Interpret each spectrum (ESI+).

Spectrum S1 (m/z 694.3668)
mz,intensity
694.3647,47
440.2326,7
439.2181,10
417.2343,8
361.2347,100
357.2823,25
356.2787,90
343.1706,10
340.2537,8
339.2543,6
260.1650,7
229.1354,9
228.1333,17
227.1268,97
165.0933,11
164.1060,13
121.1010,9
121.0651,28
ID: Low-mass fragments fit 121.1010 C9H13+, 121.0651 C8H9O+. It comes off at 5.6 min.

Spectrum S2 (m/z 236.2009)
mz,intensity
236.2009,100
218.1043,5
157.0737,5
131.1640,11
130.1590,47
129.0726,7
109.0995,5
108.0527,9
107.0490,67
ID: Tentative composition C15H26NO+. This spectrum alone may not be enough to confirm it. Estimated probability 0.73. It comes off at 2.9 min.
Candidates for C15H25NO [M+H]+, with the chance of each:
2-[(dibutylamino)methyl]phenol, CCCCN(CCCC)Cc1ccccc1O: 0.12
2-[(octylamino)methyl]phenol, CCCCCCCCNCc1ccccc1O: 0.04
4-[(octylamino)methyl]phenol, CCCCCCCCNCc1ccc(O)cc1: 0.03
none of these: 0.81
Peak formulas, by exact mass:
107.0490 C7H7O+
130.1590 C8H20N+
236.2009 C15H26NO+ (precursor)

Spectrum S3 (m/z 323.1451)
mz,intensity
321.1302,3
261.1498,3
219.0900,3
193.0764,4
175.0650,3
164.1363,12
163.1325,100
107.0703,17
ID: Low-mass fragments fit 163.1325 C8H19O3+, 107.0703 C4H11O3+. It comes off at 2.8 min.

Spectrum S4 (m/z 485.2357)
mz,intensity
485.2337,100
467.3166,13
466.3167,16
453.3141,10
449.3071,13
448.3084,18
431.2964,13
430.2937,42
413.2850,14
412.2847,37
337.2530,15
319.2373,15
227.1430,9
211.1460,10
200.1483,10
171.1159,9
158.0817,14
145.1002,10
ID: Low-mass fragments fit 158.0817 C7H12NO3+. It comes off at 3.1 min.

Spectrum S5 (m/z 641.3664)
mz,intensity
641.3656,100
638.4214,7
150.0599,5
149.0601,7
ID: Tentative composition C35H54NaO9+. This ion alone may not settle the call. It comes off at 8.0 min.

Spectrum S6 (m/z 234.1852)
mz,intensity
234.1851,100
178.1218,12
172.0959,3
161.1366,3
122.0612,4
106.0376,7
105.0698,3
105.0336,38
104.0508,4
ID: Tentatively N,N-dibutylbenzamide, CCCCN(CCCC)C(=O)c1ccccc1 (C15H23NO, [M+H]+). Likely class: Benzene and substituted derivatives. Estimated probability 0.50. It comes off at 4.5 min.
Candidates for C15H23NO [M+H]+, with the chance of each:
N,N-dibutylbenzamide, CCCCN(CCCC)C(=O)c1ccccc1: 0.50
none of these: 0.50
Peak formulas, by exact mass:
105.0336 C7H5O+
105.0698 C8H9+
178.1218 C11H16NO+ (loss of C4H8)
234.1851 C15H24NO+ (precursor)

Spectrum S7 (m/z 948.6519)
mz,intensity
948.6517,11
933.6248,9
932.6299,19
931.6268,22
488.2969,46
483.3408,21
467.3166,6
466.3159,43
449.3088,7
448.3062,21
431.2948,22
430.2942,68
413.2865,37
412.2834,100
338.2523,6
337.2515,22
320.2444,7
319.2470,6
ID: Tentatively glycocholic acid, CC(CCC(=O)NCC(=O)O)C1CCC2C3C(O)CC4CC(O)CCC4(C)C3CC(O)C12C or a related isomer (C26H43NO6, [2M+NH4]+). This ion alone may not settle the call. Estimated probability 0.63. It comes off at 3.0 min.
Peak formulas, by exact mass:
319.2470 C17H35O5+
320.2444 C16H34NO5+
337.2515 C24H33O+
412.2834 C26H38NO3+
430.2942 C26H40NO4+
448.3062 C26H42NO5+
466.3159 C26H44NO6+
483.3408 C26H47N2O6+
931.6268 C52H87N2O12+ (loss of NH3)
932.6299 C52H88N2O12+•
948.6517 C52H90N3O12+ (precursor)

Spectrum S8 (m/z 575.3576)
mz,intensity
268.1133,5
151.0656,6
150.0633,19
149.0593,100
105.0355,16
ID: Tentative composition C33H51O8+. Estimated probability 0.54. It comes off at 8.1 min.
Peak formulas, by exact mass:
149.0593 C9H9O2+

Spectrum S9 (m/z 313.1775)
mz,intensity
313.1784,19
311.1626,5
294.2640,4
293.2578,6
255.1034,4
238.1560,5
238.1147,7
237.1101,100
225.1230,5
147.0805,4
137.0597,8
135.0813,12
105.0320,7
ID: Tentative composition C18H26NaO3+. This ion alone may not settle the call. Some main peaks are unassigned, so the spectrum may be mixed. It comes off at 3.2 min.

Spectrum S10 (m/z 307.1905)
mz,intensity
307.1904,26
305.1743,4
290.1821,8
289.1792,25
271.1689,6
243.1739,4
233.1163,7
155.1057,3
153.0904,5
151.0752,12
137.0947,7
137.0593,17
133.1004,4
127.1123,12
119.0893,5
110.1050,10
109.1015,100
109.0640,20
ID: Ion formula C18H27O4+; adduct and structure open. A better scan would help confirm this. Estimated probability 0.94. It comes off at 3.0 min.
Peak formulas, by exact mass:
109.0640 C7H9O+
109.1015 C8H13+
127.1123 C8H15O+
133.1004 C10H13+
137.0593 C8H9O2+
151.0752 C9H11O2+
153.0904 C9H13O2+
233.1163 C14H17O3+ (loss of C4H10O)
271.1689 C18H23O2+ (loss of 2 H2O)
289.1792 C18H25O3+ (loss of H2O)
307.1904 C18H27O4+ (precursor)

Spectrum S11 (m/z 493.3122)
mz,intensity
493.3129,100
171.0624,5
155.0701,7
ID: Tentative composition C26H46NaO7+. A better scan would help confirm this. Estimated probability 0.68. It comes off at 5.5 min.
Candidates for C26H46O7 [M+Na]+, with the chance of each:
CC(C)(C)CC(C)(C)c1ccc(OCCOCCOCCOCCOCCOCCO)cc1: 0.28
none of these: 0.72
Peak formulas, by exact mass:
155.0701 C8H11O3+
171.0624 C6H12NaO4+
493.3129 C26H46NaO7+ (precursor)

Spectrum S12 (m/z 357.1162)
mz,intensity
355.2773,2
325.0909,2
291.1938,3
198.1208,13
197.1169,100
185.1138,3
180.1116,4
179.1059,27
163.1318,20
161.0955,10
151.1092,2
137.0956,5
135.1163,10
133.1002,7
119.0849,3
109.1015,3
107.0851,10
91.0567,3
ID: Low-mass fragments fit 163.1318 C8H19O3+, 135.1163 C10H15+, 107.0851 C8H11+. Tentative formulas, best first: C14H22NaO9+ (79% of fragment height). It comes off at 2.8 min.

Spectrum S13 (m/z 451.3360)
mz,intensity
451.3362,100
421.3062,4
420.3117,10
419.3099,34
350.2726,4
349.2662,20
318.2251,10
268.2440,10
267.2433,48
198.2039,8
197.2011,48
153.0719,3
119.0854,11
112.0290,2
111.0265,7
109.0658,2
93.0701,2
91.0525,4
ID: Mass differences fit CH4O to 419.3099. Low-mass fragments fit 119.0854 C9H11+, 109.0658 C7H9O+. Tentative formulas, best first: C26H47N2O2S+ (70% of fragment height). It comes off at 4.6 min.

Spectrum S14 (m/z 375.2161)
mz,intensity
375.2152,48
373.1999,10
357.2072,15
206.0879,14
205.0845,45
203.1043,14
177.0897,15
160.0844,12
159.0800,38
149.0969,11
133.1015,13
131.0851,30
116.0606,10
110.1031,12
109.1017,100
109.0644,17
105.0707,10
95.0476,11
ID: Ion C22H31O5+, likely [M+H]+ of C22H30O5; structure open. Estimated probability 0.84. It comes off at 3.1 min.
Peak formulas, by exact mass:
105.0707 C8H9+
109.0644 C7H9O+
109.1017 C8H13+
131.0851 C10H11+
133.1015 C10H13+
149.0969 C10H13O+
159.0800 C11H11O+
177.0897 C11H13O2+
205.0845 C12H13O3+
357.2072 C22H29O4+ (loss of H2O)
375.2152 C22H31O5+ (precursor)

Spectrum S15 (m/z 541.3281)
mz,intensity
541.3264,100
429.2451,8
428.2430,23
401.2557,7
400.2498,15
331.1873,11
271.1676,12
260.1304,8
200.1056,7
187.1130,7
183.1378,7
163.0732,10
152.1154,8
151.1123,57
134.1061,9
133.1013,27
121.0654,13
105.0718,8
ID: Low-mass fragments fit 151.1123 C10H15O+, 133.1013 C10H13+, 121.0654 C8H9O+. It comes off at 7.4 min.

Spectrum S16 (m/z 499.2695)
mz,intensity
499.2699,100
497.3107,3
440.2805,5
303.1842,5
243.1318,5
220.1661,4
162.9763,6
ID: Tentative composition C29H39O7+. A better scan would help confirm this. It comes off at 3.9 min.

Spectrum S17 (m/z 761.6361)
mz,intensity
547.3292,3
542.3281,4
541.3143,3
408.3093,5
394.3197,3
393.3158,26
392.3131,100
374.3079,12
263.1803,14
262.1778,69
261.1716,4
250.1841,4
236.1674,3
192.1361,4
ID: Tentative composition C44H86N2NaO6+. A better scan would help confirm this. Estimated probability 0.77. It comes off at 7.5 min.
Peak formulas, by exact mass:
262.1778 C14H25NNaO2+

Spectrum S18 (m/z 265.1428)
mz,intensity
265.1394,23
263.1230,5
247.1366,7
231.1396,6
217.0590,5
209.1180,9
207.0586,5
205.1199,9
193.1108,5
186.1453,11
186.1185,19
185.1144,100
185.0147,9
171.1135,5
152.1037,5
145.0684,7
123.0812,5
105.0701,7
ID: Tentative composition C15H21O4+. This spectrum alone may not be enough to confirm it. Some main peaks are unassigned, so the spectrum may be mixed. It comes off at 2.8 min.

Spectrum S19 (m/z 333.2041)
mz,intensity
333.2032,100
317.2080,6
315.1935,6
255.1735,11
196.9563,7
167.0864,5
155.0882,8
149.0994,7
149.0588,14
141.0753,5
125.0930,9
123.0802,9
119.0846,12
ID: Tentative composition C18H30NaO4+. Estimated probability 0.70. It comes off at 3.8 min.
Peak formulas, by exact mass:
119.0846 C9H11+
123.0802 C8H11O+
125.0930 C6H14NaO+
149.0588 C9H9O2+
167.0864 C13H11+
315.1935 C18H28NaO3+ (loss of H2O)
333.2032 C18H30NaO4+ (precursor)

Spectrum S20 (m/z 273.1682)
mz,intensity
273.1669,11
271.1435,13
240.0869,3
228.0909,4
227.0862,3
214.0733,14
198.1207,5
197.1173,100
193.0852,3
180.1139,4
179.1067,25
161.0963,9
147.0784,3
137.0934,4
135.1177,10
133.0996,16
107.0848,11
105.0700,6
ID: Low-mass fragments fit 135.1177 C10H15+, 107.0848 C8H11+, 105.0700 C8H9+. Tentative formulas, best first: C14H25O5+ (53% of fragment height). It comes off at 2.8 min.

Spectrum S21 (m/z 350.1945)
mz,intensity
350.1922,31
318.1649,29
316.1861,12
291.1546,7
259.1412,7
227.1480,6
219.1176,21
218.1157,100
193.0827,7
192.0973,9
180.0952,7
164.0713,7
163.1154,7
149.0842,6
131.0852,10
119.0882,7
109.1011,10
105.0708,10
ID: Tentative composition C19H28NO5+. This spectrum alone may not be enough to confirm it. Estimated probability 0.53. It comes off at 3.0 min.
Peak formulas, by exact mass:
105.0708 C8H9+
109.1011 C8H13+
131.0852 C10H11+
164.0713 C9H10NO2+
350.1922 C19H28NO5+ (precursor)

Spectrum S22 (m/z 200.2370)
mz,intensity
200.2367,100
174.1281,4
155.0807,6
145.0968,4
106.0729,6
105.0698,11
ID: Tentative composition C13H30N+. It comes off at 3.1 min.

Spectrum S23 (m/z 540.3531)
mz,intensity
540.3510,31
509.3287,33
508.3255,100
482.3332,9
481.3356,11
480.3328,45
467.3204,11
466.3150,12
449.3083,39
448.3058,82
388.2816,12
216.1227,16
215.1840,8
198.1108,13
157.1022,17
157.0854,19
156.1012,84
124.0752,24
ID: Ion C29H50NO8+, likely [M+H]+ of C29H49NO8; structure open. This ion alone may not settle the call. Estimated probability 0.88. It comes off at 6.6 min.
Peak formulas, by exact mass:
124.0752 C7H10NO+
156.1012 C8H14NO2+
157.0854 C8H13O3+
216.1227 C10H18NO4+
448.3058 C26H42NO5+ (loss of C3H8O3)
466.3150 C26H44NO6+ (loss of C3H6O2)
480.3328 C27H46NO6+ (loss of C2H4O2)
508.3255 C28H46NO7+ (loss of CH4O)
540.3510 C29H50NO8+ (precursor)

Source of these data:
Organism or sample type: Cyanobacteria
Acquired on: maXis
Study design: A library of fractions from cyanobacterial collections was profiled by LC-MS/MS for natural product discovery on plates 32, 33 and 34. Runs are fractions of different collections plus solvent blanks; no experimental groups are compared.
Dataset: Cyanobacteria Plate 32 33 34
